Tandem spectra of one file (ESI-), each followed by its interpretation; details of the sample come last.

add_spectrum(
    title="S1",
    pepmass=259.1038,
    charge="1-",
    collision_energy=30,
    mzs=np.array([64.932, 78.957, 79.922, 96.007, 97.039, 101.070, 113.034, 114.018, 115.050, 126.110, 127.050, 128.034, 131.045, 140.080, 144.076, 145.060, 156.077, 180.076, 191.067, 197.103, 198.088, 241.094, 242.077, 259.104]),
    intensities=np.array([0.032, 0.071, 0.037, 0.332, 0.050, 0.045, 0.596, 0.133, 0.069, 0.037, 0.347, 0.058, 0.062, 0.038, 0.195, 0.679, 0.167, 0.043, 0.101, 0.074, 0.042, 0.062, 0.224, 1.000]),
    ion=["", "", "", "C4H2NO2- (C5H13N3O3 lost)", "C4H5N2O- (C5H10N2O4 lost)", "C4H9N2O- (C5H6N2O4 lost)", "C4H5N2O2- (C5H10N2O3 lost)", "C4H4NO3- (C5H11N3O2 lost)", "C4H7N2O2- (C5H8N2O3 lost)", "", "C5H7N2O2- (C4H8N2O3 lost)", "C5H6NO3- (C4H9N3O2 lost)", "C4H7N2O3- (C5H8N2O2 lost)", "C6H10N3O- (C3H5NO4 lost)", "C5H10N3O2- (C4H5NO3 lost)", "C5H9N2O3- (C4H6N2O2 lost)", "C6H10N3O2- (C3H5NO3 lost)", "C8H10N3O2- (CH5NO3 lost)", "", "C8H13N4O2- (CH2O3 lost)", "C8H12N3O3- (CH3NO2 lost)", "C9H13N4O4- (H2O lost)", "C9H12N3O5- (NH3 lost)", "precursor"]
)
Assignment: [M-H]- of C9H16N4O5; a weak lead is Asn-Gln, NC(=O)CCC(NC(=O)C(N)CC(N)=O)C(=O)O or something close to it. Class: Carboxylic acids and derivatives. (p = 0.54). Retention 9.5 min.
Candidates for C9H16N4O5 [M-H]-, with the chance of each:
  Asn-Gln, NC(=O)CCC(NC(=O)C(N)CC(N)=O)C(=O)O 0.54
  not listed 0.46

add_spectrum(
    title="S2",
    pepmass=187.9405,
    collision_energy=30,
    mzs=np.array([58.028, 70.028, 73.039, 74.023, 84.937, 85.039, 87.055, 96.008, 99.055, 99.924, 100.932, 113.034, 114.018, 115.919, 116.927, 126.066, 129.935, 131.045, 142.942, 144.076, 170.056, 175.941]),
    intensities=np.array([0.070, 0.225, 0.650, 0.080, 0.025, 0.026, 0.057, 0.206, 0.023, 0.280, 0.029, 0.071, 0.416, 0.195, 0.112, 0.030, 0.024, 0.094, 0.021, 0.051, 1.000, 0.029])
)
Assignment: Likely metal adduct ion. (p = 0.68) The spectrum may be mixed. Retention 9.5 min.

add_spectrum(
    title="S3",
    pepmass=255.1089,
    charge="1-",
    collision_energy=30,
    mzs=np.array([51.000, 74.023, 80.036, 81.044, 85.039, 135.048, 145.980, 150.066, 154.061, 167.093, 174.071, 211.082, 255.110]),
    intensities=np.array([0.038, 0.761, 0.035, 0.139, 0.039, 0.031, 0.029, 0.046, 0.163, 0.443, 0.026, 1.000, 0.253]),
    ion=["", "C2H4NO2- (C8H11N3O2 lost)", "", "C4H5N2- (C6H10N2O4 lost)", "", "", "", "C7H8N3O- (C3H7NO3 lost)", "C6H8N3O2- (C4H7NO2 lost)", "C7H11N4O- (C3H4O3 lost)", "", "C8H11N4O3- (C2H4O lost)", ""]
)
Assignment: [M-H]- of C10H16N4O4; a weak lead is Histidylthreonine, CC(O)C(NC(=O)C(N)Cc1c[nH]cn1)C(=O)O or something close to it. Class: Carboxylic acids and derivatives. (p = 0.70). Retention 9.6 min.
Candidates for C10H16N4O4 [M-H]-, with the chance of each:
  Histidylthreonine, CC(O)C(NC(=O)C(N)Cc1c[nH]cn1)C(=O)O 0.70
  not listed 0.30

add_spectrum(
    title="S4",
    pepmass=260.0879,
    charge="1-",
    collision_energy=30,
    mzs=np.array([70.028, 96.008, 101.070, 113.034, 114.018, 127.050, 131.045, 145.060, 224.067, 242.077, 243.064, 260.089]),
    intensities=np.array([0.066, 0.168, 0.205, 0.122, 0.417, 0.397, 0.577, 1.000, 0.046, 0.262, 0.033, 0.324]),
    ion=["C3H4NO- (C6H10N2O5 lost)", "C4H2NO2- (C5H12N2O4 lost)", "C4H9N2O- (C5H5NO5 lost)", "C4H5N2O2- (C5H9NO4 lost)", "C4H4NO3- (C5H10N2O3 lost)", "C5H7N2O2- (C4H7NO4 lost)", "C4H7N2O3- (C5H7NO3 lost)", "C5H9N2O3- (C4H5NO3 lost)", "C9H10N3O4- (2 H2O lost)", "C9H12N3O5- (H2O lost)", "", "precursor"]
)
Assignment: Likely formula C9H15N3O6 ([M-H]-, ion C9H14N3O6-). Class: Carboxylic acids and derivatives. (p = 0.98). Retention 9.6 min.
Candidates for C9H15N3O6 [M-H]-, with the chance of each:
  aspartylglutamine, NC(=O)CCC(NC(=O)C(N)CC(=O)O)C(=O)O 0.29
  glu-asn, NC(=O)CC(NC(=O)C(N)CCC(=O)O)C(=O)O 0.13
  not listed 0.58

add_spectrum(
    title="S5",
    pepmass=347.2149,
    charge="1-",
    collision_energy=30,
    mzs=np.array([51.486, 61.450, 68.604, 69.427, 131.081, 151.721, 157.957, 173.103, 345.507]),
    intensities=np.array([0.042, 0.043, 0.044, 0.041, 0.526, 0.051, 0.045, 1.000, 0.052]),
    ion=["", "", "", "", "C5H11N2O2-", "", "", "C6H13N4O2- (C6H14N4O2 lost)", ""]
)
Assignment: Composition C12H27N8O4-; not identified further. Class: Carboxylic acids and derivatives. (p = 0.94). Retention 9.6 min.

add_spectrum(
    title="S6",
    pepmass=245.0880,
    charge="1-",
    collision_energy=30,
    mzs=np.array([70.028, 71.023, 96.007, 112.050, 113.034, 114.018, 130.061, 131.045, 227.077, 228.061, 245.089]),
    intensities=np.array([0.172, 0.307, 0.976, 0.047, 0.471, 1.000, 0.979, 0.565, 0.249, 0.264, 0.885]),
    ion=["C3H4NO- (C5H9N3O4 lost)", "C2H3N2O- (C6H10N2O4 lost)", "C4H2NO2- (C4H11N3O3 lost)", "C4H6N3O- (C4H7NO4 lost)", "C4H5N2O2- (C4H8N2O3 lost)", "C4H4NO3- (C4H9N3O2 lost)", "C4H8N3O2- (C4H5NO3 lost)", "C4H7N2O3- (C4H6N2O2 lost)", "C8H11N4O4- (H2O lost)", "C8H10N3O5- (NH3 lost)", "precursor"]
)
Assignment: [M-H]- of C8H14N4O5; a weak lead is Asparaginyl-asparagine, NC(=O)CC(N)C(=O)NC(CC(N)=O)C(=O)O or something close to it. Class: Carboxylic acids and derivatives. (p = 0.68). Retention 9.7 min.
Candidates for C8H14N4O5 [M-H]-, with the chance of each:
  Asparaginyl-asparagine, NC(=O)CC(N)C(=O)NC(CC(N)=O)C(=O)O 0.68
  not listed 0.32

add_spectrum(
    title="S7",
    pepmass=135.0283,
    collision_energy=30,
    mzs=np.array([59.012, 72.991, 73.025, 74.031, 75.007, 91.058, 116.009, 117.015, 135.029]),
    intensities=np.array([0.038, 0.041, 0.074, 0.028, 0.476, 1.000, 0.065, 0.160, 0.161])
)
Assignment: Composition C4H7O5-; not identified further. A better scan would help confirm this. The spectrum may be mixed. Retention 9.7 min.

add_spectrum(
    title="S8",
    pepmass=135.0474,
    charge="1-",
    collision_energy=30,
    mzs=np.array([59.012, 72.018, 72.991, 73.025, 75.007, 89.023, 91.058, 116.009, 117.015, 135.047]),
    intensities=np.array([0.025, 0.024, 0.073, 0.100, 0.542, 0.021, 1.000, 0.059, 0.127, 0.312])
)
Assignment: Mass differences fit CO2 to 91.058. Retention 9.7 min.

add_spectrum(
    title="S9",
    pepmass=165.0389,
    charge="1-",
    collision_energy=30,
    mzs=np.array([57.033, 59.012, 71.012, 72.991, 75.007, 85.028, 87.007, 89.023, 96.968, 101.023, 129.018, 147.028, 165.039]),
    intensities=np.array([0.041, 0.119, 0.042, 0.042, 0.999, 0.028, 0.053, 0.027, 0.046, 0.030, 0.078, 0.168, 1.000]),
    ion=["C3H5O- (C2H4O5 lost)", "C2H3O2- acetate or sugar cross-ring ion", "C3H3O2- (C2H6O4 lost)", "C2HO3- (C3H8O3 lost)", "C2H3O3- (C3H6O3 lost)", "", "C3H3O3- (C2H6O3 lost)", "", "", "", "C5H5O4- (2 H2O lost)", "C5H7O5- (H2O lost)", "precursor"]
)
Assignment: Likely Xylonic acid, O=C(O)C(O)C(O)C(O)CO (C5H10O6, [M-H]-). Class: Organooxygen compounds. (p = 0.78). Retention 9.7 min.
Candidates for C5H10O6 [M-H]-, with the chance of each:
  Xylonic acid, O=C(O)C(O)C(O)C(O)CO 0.78
  not listed 0.22

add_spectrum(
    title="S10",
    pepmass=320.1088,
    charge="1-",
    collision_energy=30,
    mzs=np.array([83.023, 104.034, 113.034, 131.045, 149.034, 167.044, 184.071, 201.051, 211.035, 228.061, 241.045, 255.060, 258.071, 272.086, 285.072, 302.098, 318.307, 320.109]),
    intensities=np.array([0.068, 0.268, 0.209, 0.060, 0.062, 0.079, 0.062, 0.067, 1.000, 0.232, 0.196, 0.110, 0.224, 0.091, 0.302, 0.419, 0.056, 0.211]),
    ion=["C3H3N2O-", "C3H6NO3-", "C4H5N2O2-", "C4H7N2O3- (C7H11NO5 lost)", "C7H5N2O2- (C4H13NO6 lost)", "C7H7N2O3- (C4H11NO5 lost)", "C7H10N3O3- (C4H8O5 lost)", "C7H9N2O5- (C4H9NO3 lost)", "C8H7N2O5- (C3H11NO3 lost)", "C8H10N3O5- (C3H8O3 lost)", "C9H9N2O6- (C2H9NO2 lost)", "C10H11N2O6- (CH7NO2 lost)", "C9H12N3O6- (C2H6O2 lost)", "C10H14N3O6- (CH4O2 lost)", "C11H13N2O7- (H2O + NH3 lost)", "C11H16N3O7- (H2O lost)", "", "precursor"]
)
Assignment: [M-H]- of C11H19N3O8; a weak lead is Asp-Ser-Thr, CC(O)C(NC(=O)C(CO)NC(=O)C(N)CC(=O)O)C(=O)O or something close to it. Class: Polypeptides. (p = 0.51). Retention 9.7 min.
Candidates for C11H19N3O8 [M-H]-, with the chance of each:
  Asp-Thr-Ser, CC(O)C(NC(=O)C(N)CC(=O)O)C(=O)NC(CO)C(=O)O 0.17
  Asp-Ser-Thr, CC(O)C(NC(=O)C(CO)NC(=O)C(N)CC(=O)O)C(=O)O 0.11
  not listed 0.72

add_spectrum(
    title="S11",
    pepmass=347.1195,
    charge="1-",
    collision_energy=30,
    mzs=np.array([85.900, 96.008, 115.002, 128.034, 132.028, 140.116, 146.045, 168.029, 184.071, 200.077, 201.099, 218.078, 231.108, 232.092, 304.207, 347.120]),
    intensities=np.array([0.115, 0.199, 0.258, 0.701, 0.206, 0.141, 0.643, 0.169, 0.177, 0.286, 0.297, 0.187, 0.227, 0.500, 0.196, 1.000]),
    ion=["", "C4H2NO2-", "C4H3O4-", "C5H6NO3-", "C4H6NO4-", "C7H14N3-", "C5H8NO4-", "C7H6NO4- (C5H13N3O4 lost)", "C7H10N3O3- (C5H9NO5 lost)", "C5H14NO7- (C7H5N3O lost)", "", "", "C8H15N4O4- (C4H4O4 lost)", "C8H14N3O5- (C4H5NO3 lost)", "", "precursor"]
)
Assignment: [M-H]- of C12H20N4O8; a weak lead is Ser-Asn-Glu, NC(=O)CC(NC(=O)C(N)CO)C(=O)NC(CCC(=O)O)C(=O)O or something close to it. Class: Polypeptides. A better scan would help confirm this. (p = 0.56). Retention 9.7 min.
Candidates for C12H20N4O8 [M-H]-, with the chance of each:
  Ser-Asn-Glu, NC(=O)CC(NC(=O)C(N)CO)C(=O)NC(CCC(=O)O)C(=O)O 0.56
  not listed 0.44

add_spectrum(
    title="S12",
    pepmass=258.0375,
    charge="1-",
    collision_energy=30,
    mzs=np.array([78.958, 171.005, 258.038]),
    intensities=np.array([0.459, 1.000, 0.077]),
    ion=["O3P- (C6H13NO5 lost)", "C3H8O6P- (C3H5NO2 lost)", "precursor"]
)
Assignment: Tentatively glycero-3-phosphoserine, NC(COP(=O)(O)OCC(O)CO)C(=O)O (C6H14NO8P, [M-H]-). Class: Glycerophospholipids. (p = 0.65). Retention 9.7 min.
Candidates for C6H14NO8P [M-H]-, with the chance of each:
  glycero-3-phosphoserine, NC(COP(=O)(O)OCC(O)CO)C(=O)O 0.65
  NC(COP(=O)(O)OC(CO)CO)C(=O)O 0.06
  O=NCC(CO)OP(=O)(O)OCC(O)CO 0.04
  not listed 0.25

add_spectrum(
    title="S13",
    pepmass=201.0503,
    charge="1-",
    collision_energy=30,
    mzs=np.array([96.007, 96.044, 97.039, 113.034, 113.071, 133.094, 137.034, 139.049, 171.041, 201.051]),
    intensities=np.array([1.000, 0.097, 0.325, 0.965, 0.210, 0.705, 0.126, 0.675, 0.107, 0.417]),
    ion=["C4H2NO2- (C3H7NO3 lost)", "C5H6NO- (C2H3NO4 lost)", "C4H5N2O- (C3H4O4 lost)", "C4H5N2O2- (C3H4O3 lost)", "C5H9N2O- (C2O4 lost)", "", "C6H5N2O2- (CH2O2 + H2O lost)", "C6H7N2O2- (CH2O3 lost)", "C6H7N2O4- (CH2O lost)", "precursor"]
)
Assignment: Tentative composition C7H9N2O5-. (p = 0.60). Retention 9.7 min.
Candidates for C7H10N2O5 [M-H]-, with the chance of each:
  NC1CC(=O)N(C(CO)C(=O)O)C1=O 0.09
  C=C(NC(=O)C(N)CC(=O)O)C(=O)O (in silico) 0.06
  2-amino-3-(2,5-dioxomorpholin-4-yl)propanoic acid, NC(CN1CC(=O)OCC1=O)C(=O)O 0.04
  5-(carboxymethyl)-6-oxopiperazine-2-carboxylic acid, O=C(O)CC1NCC(C(=O)O)NC1=O 0.04
  not listed 0.77

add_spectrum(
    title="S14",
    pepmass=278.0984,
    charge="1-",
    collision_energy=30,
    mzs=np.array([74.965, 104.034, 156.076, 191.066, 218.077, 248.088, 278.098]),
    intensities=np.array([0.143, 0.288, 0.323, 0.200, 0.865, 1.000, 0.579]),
    ion=["", "C3H6NO3- (C6H10N2O4 lost)", "C6H10N3O2- (C3H6O5 lost)", "C6H11N2O5- (C3H5NO2 lost)", "", "C8H14N3O6- (CH2O lost)", "precursor"]
)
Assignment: [M+CH3COO]- of C7H13N3O5; a weak lead is Ser-Asn, NC(=O)CC(NC(=O)C(N)CO)C(=O)O or something close to it. Class: Carboxylic acids and derivatives. This ion alone may not settle the call. (p = 0.54). Retention 9.8 min.

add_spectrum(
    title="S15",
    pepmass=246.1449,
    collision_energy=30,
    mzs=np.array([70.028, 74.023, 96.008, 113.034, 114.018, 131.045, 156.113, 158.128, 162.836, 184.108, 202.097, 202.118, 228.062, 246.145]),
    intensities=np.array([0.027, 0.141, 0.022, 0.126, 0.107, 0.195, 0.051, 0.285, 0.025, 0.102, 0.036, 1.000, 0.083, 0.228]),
    ion=["", "C2H4NO2- (C8H16N2O2 lost)", "", "C4H5N2O2- (C6H15NO2 lost)", "C4H4NO3- (C6H16N2O lost)", "C4H7N2O3- (C6H13NO lost)", "C7H14N3O- (C3H6O3 lost)", "C7H16N3O- (C3H4O3 lost)", "", "C8H14N3O2- (C2H6O2 lost)", "", "C8H16N3O3- (C2H4O lost)", "", "precursor"]
)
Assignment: [M-H]- of C10H21N3O4; a weak lead is Lysyl threonine, CC(O)C(NC(=O)C(N)CCCCN)C(=O)O or something close to it. Class: Carboxylic acids and derivatives. (p = 0.70). Retention 9.8 min.
Candidates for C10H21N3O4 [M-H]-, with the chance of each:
  Lysyl threonine, CC(O)C(NC(=O)C(N)CCCCN)C(=O)O 0.70
  not listed 0.30

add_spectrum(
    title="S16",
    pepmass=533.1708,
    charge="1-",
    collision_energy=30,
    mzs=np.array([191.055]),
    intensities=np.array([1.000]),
    ion=["C7H11O6-"]
)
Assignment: Tentative composition C19H33O17-. A better scan would help confirm this. (p = 0.75). Retention 9.8 min.

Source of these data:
Instrument: Thermo Q Exactive Plus Orbitrap
This injection: method: HILIC, negative mode; run type: pooled QC; material: Jejunum
Dataset: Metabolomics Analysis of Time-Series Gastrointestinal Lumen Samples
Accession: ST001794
